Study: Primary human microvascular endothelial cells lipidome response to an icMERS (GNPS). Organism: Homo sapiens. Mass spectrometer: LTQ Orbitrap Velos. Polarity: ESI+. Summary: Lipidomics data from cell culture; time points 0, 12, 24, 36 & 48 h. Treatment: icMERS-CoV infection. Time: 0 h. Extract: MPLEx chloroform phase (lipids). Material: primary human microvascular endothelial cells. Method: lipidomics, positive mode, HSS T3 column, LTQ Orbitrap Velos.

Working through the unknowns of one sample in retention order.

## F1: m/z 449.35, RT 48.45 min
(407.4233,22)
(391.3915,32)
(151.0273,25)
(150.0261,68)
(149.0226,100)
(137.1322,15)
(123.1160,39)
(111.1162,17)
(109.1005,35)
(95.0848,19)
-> Low-mass fragments fit 137.1322 C10H17+, 123.1160 C9H15+, 111.1162 C8H15+, 109.1005 C8H13+, 95.0848 C7H11+.

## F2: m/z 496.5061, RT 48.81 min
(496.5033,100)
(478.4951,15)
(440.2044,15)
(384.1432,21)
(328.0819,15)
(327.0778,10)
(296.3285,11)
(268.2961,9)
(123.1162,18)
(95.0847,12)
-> Low-mass fragments fit 123.1162 C9H15+, 95.0847 C7H11+.

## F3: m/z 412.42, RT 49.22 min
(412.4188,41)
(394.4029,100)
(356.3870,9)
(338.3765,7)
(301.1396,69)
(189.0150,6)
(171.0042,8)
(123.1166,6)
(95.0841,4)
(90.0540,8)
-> Low-mass fragments fit 123.1166 C9H15+, 90.0540 C3H8NO2+.

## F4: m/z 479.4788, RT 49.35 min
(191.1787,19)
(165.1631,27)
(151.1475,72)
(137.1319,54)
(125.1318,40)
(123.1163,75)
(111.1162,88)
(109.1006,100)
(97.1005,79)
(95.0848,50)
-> Low-mass fragments fit 151.1475 C11H19+, 123.1163 C9H15+, 111.1162 C8H15+, 109.1006 C8H13+, 97.1005 C7H13+.

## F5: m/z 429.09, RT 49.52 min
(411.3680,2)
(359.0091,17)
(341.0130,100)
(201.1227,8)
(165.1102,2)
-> Reads as siloxane background ion. This scan alone may not settle the call. (p = 0.93)

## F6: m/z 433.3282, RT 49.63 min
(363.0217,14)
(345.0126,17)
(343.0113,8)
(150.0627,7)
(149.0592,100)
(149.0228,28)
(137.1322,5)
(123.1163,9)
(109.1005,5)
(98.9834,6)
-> Low-mass fragments fit 137.1322 C10H17+, 123.1163 C9H15+.

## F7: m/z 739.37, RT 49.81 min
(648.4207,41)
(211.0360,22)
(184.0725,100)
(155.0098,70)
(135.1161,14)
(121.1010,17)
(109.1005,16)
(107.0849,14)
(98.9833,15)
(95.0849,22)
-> Low-mass fragments fit 135.1161 C10H15+, 121.1010 C9H13+, 109.1005 C8H13+, 107.0849 C8H11+, 95.0849 C7H11+.

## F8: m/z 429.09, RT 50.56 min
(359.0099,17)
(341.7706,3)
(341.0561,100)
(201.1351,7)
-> Reads as siloxane background ion. This scan alone may not settle the call. (p = 0.93)

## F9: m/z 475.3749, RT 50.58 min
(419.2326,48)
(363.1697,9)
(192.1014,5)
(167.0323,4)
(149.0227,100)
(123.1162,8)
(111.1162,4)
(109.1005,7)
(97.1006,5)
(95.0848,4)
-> Low-mass fragments fit 123.1162 C9H15+, 109.1005 C8H13+.

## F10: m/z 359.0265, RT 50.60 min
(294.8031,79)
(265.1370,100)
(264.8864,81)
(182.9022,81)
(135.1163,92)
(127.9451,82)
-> Reads as inorganic or metal-containing ion. (p = 0.65)

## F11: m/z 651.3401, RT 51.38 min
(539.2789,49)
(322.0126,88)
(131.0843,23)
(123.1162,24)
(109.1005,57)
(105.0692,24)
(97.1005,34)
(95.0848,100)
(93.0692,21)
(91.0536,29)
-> Low-mass fragments fit 123.1162 C9H15+, 109.1005 C8H13+, 97.1005 C7H13+, 95.0848 C7H11+, 91.0536 C7H7+.

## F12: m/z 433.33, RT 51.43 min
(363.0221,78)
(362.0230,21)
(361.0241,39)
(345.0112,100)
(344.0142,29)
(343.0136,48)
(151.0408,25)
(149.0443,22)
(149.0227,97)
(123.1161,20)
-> Low-mass fragments fit 123.1161 C9H15+.

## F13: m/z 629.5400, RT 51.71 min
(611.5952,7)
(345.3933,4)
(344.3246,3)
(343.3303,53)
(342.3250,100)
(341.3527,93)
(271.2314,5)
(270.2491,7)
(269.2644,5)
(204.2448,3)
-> Tentative composition C41H71O4+. What was isolated is the M+2 isotope of that ion.

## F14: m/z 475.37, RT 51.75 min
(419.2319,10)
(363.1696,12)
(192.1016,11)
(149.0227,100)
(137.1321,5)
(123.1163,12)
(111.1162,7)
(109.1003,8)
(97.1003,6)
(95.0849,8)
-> Low-mass fragments fit 123.1163 C9H15+, 111.1162 C8H15+, 109.1003 C8H13+, 97.1003 C7H13+, 95.0849 C7H11+.

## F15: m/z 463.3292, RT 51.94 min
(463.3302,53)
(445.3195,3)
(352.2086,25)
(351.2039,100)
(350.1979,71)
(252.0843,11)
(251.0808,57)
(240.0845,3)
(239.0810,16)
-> No annotation.

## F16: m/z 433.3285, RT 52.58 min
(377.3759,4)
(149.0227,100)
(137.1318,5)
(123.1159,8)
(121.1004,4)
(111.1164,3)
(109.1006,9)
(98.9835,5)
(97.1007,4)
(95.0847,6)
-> Low-mass fragments fit 137.1318 C10H17+, 123.1159 C9H15+, 109.1006 C8H13+, 95.0847 C7H11+.

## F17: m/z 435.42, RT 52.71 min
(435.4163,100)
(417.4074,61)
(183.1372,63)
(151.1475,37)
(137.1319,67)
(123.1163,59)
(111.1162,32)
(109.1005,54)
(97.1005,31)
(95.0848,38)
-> Low-mass fragments fit 151.1475 C11H19+, 137.1319 C10H17+, 123.1163 C9H15+, 109.1005 C8H13+, 95.0848 C7H11+.

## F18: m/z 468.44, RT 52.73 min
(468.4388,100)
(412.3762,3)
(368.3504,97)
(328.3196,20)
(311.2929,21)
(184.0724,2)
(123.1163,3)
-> No annotation.

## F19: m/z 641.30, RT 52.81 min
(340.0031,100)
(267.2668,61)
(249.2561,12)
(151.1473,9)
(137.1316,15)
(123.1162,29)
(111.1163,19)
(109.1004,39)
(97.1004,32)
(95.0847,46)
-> Low-mass fragments fit 123.1162 C9H15+, 111.1163 C8H15+, 109.1004 C8H13+, 97.1004 C7H13+, 95.0847 C7H11+.

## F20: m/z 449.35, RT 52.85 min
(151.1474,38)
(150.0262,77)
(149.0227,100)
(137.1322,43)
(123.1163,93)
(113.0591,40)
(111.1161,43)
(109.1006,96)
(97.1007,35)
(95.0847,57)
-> Low-mass fragments fit 137.1322 C10H17+, 123.1163 C9H15+, 111.1161 C8H15+, 109.1006 C8H13+, 95.0847 C7H11+.

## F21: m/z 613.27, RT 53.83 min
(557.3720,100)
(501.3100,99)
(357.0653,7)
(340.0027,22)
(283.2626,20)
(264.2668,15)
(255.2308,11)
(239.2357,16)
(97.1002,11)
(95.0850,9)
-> Low-mass fragments fit 97.1002 C7H13+, 95.0850 C7H11+.

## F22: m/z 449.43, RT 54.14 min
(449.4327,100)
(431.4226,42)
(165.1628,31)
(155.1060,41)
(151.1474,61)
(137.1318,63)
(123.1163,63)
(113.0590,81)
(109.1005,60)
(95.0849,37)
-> Low-mass fragments fit 151.1474 C11H19+, 137.1318 C10H17+, 123.1163 C9H15+, 109.1005 C8H13+, 95.0849 C7H11+.

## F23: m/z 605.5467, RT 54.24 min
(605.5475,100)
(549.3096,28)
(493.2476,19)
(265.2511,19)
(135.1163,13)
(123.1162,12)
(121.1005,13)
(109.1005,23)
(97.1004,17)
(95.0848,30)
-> Low-mass fragments fit 135.1163 C10H15+, 121.1005 C9H13+, 109.1005 C8H13+, 97.1004 C7H13+, 95.0848 C7H11+.

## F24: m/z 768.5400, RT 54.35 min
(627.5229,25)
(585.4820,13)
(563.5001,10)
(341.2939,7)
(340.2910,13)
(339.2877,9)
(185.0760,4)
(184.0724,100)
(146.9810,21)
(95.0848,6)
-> Tentative composition C43H77NO8P+. What was isolated is the M+2 isotope of that ion. (p = 0.55)

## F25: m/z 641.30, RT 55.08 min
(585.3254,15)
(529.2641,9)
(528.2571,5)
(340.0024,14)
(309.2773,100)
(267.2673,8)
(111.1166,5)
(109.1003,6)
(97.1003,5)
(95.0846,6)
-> Low-mass fragments fit 111.1166 C8H15+, 109.1003 C8H13+, 97.1003 C7H13+, 95.0846 C7H11+.

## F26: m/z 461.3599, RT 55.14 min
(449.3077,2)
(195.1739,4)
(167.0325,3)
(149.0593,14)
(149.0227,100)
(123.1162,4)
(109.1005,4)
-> Unknown.

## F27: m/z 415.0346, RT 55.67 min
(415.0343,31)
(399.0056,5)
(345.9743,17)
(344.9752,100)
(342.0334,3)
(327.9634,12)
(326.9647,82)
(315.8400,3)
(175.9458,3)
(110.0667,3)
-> Reads as inorganic or metal-containing ion. (p = 0.80)

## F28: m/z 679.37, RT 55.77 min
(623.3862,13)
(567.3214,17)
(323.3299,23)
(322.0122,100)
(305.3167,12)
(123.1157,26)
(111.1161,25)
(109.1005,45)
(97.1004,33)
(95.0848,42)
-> Low-mass fragments fit 123.1157 C9H15+, 111.1161 C8H15+, 109.1005 C8H13+, 97.1004 C7H13+, 95.0848 C7H11+.

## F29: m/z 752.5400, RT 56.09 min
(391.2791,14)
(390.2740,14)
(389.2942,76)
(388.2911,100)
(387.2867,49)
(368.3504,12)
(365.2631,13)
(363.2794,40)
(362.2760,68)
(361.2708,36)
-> No annotation.

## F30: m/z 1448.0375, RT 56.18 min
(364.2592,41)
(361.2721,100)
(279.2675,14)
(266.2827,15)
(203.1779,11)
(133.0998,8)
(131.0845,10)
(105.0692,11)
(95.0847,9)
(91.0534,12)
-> Low-mass fragments fit 133.0998 C10H13+, 131.0845 C10H11+, 105.0692 C8H9+, 95.0847 C7H11+, 91.0534 C7H7+.

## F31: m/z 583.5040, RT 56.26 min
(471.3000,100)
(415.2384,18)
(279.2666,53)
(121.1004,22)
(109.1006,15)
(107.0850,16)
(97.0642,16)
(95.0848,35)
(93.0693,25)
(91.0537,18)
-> Low-mass fragments fit 121.1004 C9H13+, 107.0850 C8H11+, 95.0848 C7H11+, 93.0693 C7H9+, 91.0537 C7H7+.

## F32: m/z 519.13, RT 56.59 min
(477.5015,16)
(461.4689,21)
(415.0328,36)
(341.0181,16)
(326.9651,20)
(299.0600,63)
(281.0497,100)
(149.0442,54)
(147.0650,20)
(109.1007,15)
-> Low-mass fragments fit 109.1007 C8H13+.

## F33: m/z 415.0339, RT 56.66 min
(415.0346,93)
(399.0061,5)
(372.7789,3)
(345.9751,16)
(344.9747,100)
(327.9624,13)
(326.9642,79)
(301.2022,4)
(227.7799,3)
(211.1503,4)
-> Reads as inorganic or metal-containing ion. (p = 0.80)

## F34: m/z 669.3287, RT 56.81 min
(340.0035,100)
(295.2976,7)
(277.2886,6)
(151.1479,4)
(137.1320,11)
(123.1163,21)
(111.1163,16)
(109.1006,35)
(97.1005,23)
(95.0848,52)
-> Low-mass fragments fit 123.1163 C9H15+, 111.1163 C8H15+, 109.1006 C8H13+, 97.1005 C7H13+, 95.0848 C7H11+.
